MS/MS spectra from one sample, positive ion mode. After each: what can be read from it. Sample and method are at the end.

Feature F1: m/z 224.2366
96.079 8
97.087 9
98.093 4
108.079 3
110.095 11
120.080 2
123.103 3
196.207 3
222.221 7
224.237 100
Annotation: Tentative composition C15H30N+. Confidence 0.75. RT 483 s.
Annotated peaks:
224.237: C15H30N+ precursor
196.207: C13H26N+ loss of C2H4
110.095: C7H12N+
96.079: C6H10N+

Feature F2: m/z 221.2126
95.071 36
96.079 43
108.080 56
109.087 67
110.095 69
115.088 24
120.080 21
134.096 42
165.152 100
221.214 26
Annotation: Unknown. RT 498 s.

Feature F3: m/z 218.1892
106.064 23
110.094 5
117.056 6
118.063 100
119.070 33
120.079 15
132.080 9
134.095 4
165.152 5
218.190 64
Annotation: C15H24N+; most likely C15H23N as [M+H]+. No structure assigned. Likely class: Pyridines and derivatives. Confidence 0.85. RT 502 s.
Structure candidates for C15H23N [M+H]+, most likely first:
2-[(E)-dec-1-enyl]pyridine, CCCCCCCCC=Cc1ccccn1, p=0.21
2,6-Decamethylene pyridine, c1cc2nc(c1)CCCCCCCCCC2, p=0.04
other, p=0.75
Annotated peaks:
218.190: C15H24N+ precursor
134.095: C9H12N+ loss of C6H12
132.080: C9H10N+ loss of C6H14
120.079: C8H10N+ loss of C7H14
118.063: C8H8N+
110.094: C7H12N+
106.064: C7H8N+

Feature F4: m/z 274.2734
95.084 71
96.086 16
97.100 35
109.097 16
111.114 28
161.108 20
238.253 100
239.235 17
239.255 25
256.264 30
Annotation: Tentative composition C16H36NO2+. Confidence 0.88. RT 511 s.
Annotated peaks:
256.264: C16H34NO+ loss of H2O
239.235: C16H31O+ loss of H2O + NH3
238.253: C16H32N+ loss of 2 H2O
97.100: C7H13+
95.084: C7H11+

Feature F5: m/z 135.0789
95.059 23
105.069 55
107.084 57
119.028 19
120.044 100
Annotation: Tentative composition C9H11O+. A better scan would help confirm this. Some main peaks are unassigned, so the spectrum may be mixed. RT 531 s.

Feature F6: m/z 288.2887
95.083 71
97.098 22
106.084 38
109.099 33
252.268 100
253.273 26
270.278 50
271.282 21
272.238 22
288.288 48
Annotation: Tentative composition C17H38NO2+. Confidence 0.83. RT 539 s.
Annotated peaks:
288.288: C17H38NO2+ precursor
270.278: C17H36NO+ loss of H2O
252.268: C17H34N+ loss of 2 H2O
109.099: C8H13+
95.083: C7H11+

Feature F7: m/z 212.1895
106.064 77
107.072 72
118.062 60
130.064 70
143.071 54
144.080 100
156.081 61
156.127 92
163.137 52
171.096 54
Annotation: Neutral losses: C4H8 to 156.127. RT 539 s.

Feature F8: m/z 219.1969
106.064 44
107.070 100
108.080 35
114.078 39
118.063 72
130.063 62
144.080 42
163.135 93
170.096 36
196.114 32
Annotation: Neutral losses: C4H8 to 163.135. RT 567 s.

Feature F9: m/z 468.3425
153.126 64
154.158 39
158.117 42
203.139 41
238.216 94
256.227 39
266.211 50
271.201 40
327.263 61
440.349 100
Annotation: [M+H]+ of C25H45N3O5; a weak lead is Xefoampeptide D, CCCCCC1CC(=O)NC(CC(C)C)C(=O)NC(CC(C)C)C(=O)NC(C(C)C)C(=O)O1 or something close to it. Likely class: Peptidomimetics. Confidence 0.51. RT 612 s.
Structure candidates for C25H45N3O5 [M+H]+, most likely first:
Xefoampeptide D, CCCCC1CC(=O)NC(CC(C)C)C(=O)NC(CC(C)C)C(=O)NC(C(C)(C)C)C(=O)O1, p=0.13
CCCCCCCC1CC(=O)NC(CC(C)C)C(=O)NC(CC(C)C)C(=O)NC(C)C(=O)O1 (in silico), p=0.09
other, p=0.78
Annotated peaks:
440.349: C24H46N3O4+ loss of CO
271.201: C14H27N2O3+
266.211: C16H28NO2+
256.227: C15H30NO2+
238.216: C15H28NO+
203.139: C9H19N2O3+
158.117: C8H16NO2+
154.158: C10H20N+
153.126: C10H17O+

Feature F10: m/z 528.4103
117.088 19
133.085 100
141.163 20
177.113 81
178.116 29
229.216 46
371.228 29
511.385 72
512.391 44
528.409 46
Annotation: Likely CCCCCCCCCCOCCOCCOCCOCCOCCOCCOCCOCCO or a close isomer (C26H54O9, [M+NH4]+). Confidence 0.71. RT 616 s.
Structure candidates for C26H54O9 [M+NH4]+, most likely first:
CCCCCCCCCCOCCOCCOCCOCCOCCOCCOCCOCCO, p=0.71
other, p=0.29
Annotated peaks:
528.409: C26H58NO9+ precursor
511.385: C26H55O9+ loss of NH3
371.228: C16H35O9+
229.216: C14H29O2+
177.113: C8H17O4+
141.163: C10H21+
133.085: C6H13O3+

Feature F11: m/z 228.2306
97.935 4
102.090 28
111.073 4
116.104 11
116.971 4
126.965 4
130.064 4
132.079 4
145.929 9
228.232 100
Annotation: Tentative composition C14H30NO+. A better scan would help confirm this. RT 655 s.

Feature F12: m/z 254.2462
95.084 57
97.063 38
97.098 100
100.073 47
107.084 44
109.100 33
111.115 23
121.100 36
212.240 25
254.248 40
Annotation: Ion formula C16H32NO+; adduct and structure open. Confidence 0.91. RT 675 s.
Annotated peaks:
254.248: C16H32NO+ precursor
121.100: C9H13+
111.115: C8H15+
109.100: C8H13+
107.084: C8H11+
97.063: C6H9O+
95.084: C7H11+

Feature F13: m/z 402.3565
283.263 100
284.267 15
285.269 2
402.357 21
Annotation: Likely 2-hexadecanoyloxyethyl-bis(2-hydroxyethyl)-methylazanium, CCCCCCCCCCCCCCCC(=O)OCC[N+](C)(CCO)CCO or a close isomer (C23H48NO4, [M]+). Confidence 0.70. RT 678 s.
Structure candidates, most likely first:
2-hexadecanoyloxyethyl-bis(2-hydroxyethyl)-methylazanium, CCCCCCCCCCCCCCCC(=O)OCC[N+](C)(CCO)CCO as [M]+, p=0.70
2-[2-[2-(methylamino)ethoxy]ethoxy]ethyl hexadecanoate, CCCCCCCCCCCCCCCC(=O)OCCOCCOCCNC as [M+H]+, p=0.05
other, p=0.25
Annotated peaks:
402.357: C23H48NO4+ precursor
283.263: C18H35O2+

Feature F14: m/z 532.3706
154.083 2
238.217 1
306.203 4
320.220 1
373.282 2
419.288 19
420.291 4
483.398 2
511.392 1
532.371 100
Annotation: Tentative composition C28H51N3NaO5+. Confidence 0.60. RT 687 s.
Annotated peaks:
532.371: C28H51N3NaO5+ precursor
238.217: C15H28NO+

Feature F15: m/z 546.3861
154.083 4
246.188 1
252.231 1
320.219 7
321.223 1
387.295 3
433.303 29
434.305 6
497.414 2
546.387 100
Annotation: Tentative composition C29H53N3NaO5+. Likely class: Carboxylic acids and derivatives. Confidence 0.70. RT 705 s.
Annotated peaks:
546.387: C29H53N3NaO5+ precursor
252.231: C16H30NO+

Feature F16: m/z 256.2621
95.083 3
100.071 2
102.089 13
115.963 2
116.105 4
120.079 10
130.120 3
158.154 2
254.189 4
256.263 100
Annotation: Tentative composition C16H34NO+. RT 729 s.

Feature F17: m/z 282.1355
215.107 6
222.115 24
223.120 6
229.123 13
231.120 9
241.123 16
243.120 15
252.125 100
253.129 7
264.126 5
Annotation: Ranked ion formulas (unconfirmed): C14H21ClN3O+ (score 0.39, explains 69%). Neutral losses: CH2O to 252.125, C2H4O2 to 222.115. RT 736 s.

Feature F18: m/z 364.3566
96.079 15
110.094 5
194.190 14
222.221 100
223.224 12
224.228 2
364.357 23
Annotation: Ranked ion formulas (unconfirmed): C24H46NO+ (score 0.89, explains 79%). The first would be C24H45NO as [M+H]+. If C24H46NO+: fragments: 222.221 C15H28N+, 194.190 C13H24N+, 110.094 C7H12N+, 96.079 C6H10N+. RT 738 s.

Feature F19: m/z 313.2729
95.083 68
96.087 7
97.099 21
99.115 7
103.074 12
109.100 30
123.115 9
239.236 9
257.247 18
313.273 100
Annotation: Likely the lipid MG 16:0 (C19H38O4, [M+H-H2O]+). Confidence 0.73. RT 755 s.
Annotated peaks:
313.273: C19H37O3+ precursor
257.247: C16H33O2+ loss of C3H4O
239.236: C16H31O+ loss of C3H6O2
123.115: C9H15+
109.100: C8H13+
103.074: C5H11O2+
99.115: C7H15+
97.099: C7H13+
95.083: C7H11+

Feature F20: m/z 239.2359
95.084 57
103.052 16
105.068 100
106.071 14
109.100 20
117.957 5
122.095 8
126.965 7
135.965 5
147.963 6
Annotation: Tentative composition C16H31O+. A better scan would help confirm this. Some main peaks are unassigned, so the spectrum may be mixed. RT 756 s.

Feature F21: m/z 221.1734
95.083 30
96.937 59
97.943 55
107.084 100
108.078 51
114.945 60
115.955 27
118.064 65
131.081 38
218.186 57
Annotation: Unassigned. RT 773 s.

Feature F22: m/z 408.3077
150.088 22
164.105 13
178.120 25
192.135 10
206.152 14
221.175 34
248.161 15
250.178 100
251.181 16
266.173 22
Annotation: Ranked ion formulas (unconfirmed): C24H42NO4+ (score 0.82, explains 88%). The first would be C24H41NO4 as [M+H]+. If C24H42NO4+: fragment formulas: 266.173 C15H24NO3+, 250.178 C15H24NO2+, 248.161 C15H22NO2+, 221.175 C11H25O4+, 206.152 C13H20NO+, 192.135 C12H18NO+, 178.120 C11H16NO+, 164.105 C10H14NO+. RT 775 s.

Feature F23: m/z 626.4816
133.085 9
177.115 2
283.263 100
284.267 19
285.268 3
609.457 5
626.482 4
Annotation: Likely CCCCCCCCCCCCCCCC(=O)OCCOCCOCCOCCOCCOCCOCCOCCO or a close isomer (C32H64O10, [M+NH4]+). Likely class: Fatty Acyls. Confidence 0.78. RT 792 s.
Structure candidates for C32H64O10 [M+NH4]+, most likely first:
CCCCCCCCCCCCCCCC(=O)OCCOCCOCCOCCOCCOCCOCCOCCO, p=0.78
other, p=0.22
Annotated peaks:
626.482: C32H68NO10+ precursor
609.457: C32H65O10+ loss of NH3
283.263: C18H35O2+
133.085: C6H13O3+

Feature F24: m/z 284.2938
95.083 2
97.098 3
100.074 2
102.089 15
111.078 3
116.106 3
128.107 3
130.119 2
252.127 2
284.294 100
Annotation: C18H38NO+; most likely C18H37NO as [M+H]+. No structure assigned. Confidence 0.82. RT 798 s.
Structure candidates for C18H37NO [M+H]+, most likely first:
N,N-dimethylhexadecanamide, CCCCCCCCCCCCCCCC(=O)N(C)C, p=0.38
other, p=0.62
Annotated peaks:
284.294: C18H38NO+ precursor
128.107: C7H14NO+
116.106: C6H14NO+
111.078: C7H11O+
102.089: C5H12NO+
100.074: C5H10NO+

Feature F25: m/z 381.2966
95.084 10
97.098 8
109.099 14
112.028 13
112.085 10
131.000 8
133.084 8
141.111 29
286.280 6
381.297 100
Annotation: Ion formula C21H42NaO4+; adduct and structure open. This ion alone may not settle the call. RT 807 s.

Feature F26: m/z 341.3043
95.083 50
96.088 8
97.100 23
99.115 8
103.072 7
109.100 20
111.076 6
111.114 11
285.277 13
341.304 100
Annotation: Likely the lipid MG 18:0 (C21H42O4, [M+H-H2O]+). Confidence 0.72. RT 807 s.
Annotated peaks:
341.304: C21H41O3+ precursor
285.277: C18H37O2+ loss of C3H4O
111.114: C8H15+
109.100: C8H13+
99.115: C7H15+
97.100: C7H13+
95.083: C7H11+

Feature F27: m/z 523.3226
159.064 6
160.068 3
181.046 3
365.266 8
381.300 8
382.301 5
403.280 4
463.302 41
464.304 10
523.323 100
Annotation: [M+Na]+ of C27H48O8; a weak lead is 2,3-diacetyloxypropyl 12-acetyloxyoctadecanoate, CCCCCCC(CCCCCCCCCCC(=O)OCC(COC(C)=O)OC(C)=O)OC(C)=O or something close to it. Confidence 0.51. RT 808 s.
Structure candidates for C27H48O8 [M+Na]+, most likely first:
2,3-diacetyloxypropyl 12-acetyloxyoctadecanoate, CCCCCCC(CCCCCCCCCCC(=O)OCC(COC(C)=O)OC(C)=O)OC(C)=O, p=0.37
1,3-diacetyloxypropan-2-yl 12-acetyloxyoctadecanoate, CCCCCCC(CCCCCCCCCCC(=O)OC(COC(C)=O)COC(C)=O)OC(C)=O, p=0.07
CCCCCCCC(CCCCCCCCCC(=O)OCC(COC(C)=O)OC(C)=O)OC(C)=O, p=0.06
2,3-diacetyloxypropyl 3-acetyloxyoctadecanoate, CCCCCCCCCCCCCCCC(CC(=O)OCC(COC(C)=O)OC(C)=O)OC(C)=O, p=0.03
other, p=0.47
Annotated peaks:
523.323: C27H48NaO8+ precursor
381.300: C23H41O4+
159.064: C7H11O4+

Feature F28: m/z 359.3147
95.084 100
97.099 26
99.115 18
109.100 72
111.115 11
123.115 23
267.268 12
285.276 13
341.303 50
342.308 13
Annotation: Likely the lipid MG 18:0 (C21H42O4, [M+H]+). Confidence 0.89. RT 810 s.
Annotated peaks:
341.303: C21H41O3+ loss of H2O
285.276: C18H37O2+ loss of C3H6O2
267.268: C18H35O+ loss of C3H8O3
123.115: C9H15+
111.115: C8H15+
109.100: C8H13+
99.115: C7H15+
97.099: C7H13+
95.084: C7H11+

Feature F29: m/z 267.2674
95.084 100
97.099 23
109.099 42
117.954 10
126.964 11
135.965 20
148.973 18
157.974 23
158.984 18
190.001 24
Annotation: Tentative composition C18H35O+. A better scan would help confirm this. Confidence 0.89. RT 819 s.
Annotated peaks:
109.099: C8H13+
97.099: C7H13+
95.084: C7H11+

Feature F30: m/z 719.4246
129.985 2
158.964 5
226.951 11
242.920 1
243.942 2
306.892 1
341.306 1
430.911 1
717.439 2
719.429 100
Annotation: Tentative composition C42H64KO7+. This ion alone may not settle the call. RT 834 s.

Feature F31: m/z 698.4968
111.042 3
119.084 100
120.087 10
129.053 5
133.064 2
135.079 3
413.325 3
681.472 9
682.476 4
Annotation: C42H68NO7+; most likely C42H64O7 as [M+NH4]+. No structure assigned. Confidence 0.72. RT 841 s.
Structure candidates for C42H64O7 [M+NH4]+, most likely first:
CCCCCCCCCCCCCCCCCC(=O)OCC(O)C1OC(c2ccc(C)c(C)c2)OC2COC(c3ccc(C)c(C)c3)OC21, p=0.33
other, p=0.67
Annotated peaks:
681.472: C42H65O7+ loss of NH3
129.053: C6H9O3+
119.084: C9H11+

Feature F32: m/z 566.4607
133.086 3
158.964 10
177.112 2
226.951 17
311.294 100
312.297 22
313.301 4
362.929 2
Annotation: [M+NH4]+ of C30H60O8; a weak lead is CCCCCCCCCCCCCCCCCC(=O)OCCOCCOCCOCCOCCOCCO or something close to it. Likely class: Fatty Acyls. Confidence 0.63. RT 851 s.
Structure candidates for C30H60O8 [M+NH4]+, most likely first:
CCCCCCCCCCCCCCCCCC(=O)OCCOCCOCCOCCOCCOCCO, p=0.63
other, p=0.37
Annotated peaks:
311.294: C20H39O2+

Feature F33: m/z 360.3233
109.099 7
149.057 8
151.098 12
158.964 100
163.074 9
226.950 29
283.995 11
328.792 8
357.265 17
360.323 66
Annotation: Ion formula C22H43NNaO+; adduct and structure open. This ion alone may not settle the call. Some main peaks are unassigned, so the spectrum may be mixed. RT 858 s.

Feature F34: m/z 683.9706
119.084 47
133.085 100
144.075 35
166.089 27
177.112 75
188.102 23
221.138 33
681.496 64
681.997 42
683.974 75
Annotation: Unassigned. RT 859 s.

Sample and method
Source: Xenorhabdus
Mass spectrometer: impact
Preparation in this study: Bacterial culture extracts analysed by UPLC-HRMS on a Bruker impact QTOF instrument.
Project: Xenorhabdus Photorhabdus GoetheUni
Tags: Xenorhabdus, Photorhabus
MassIVE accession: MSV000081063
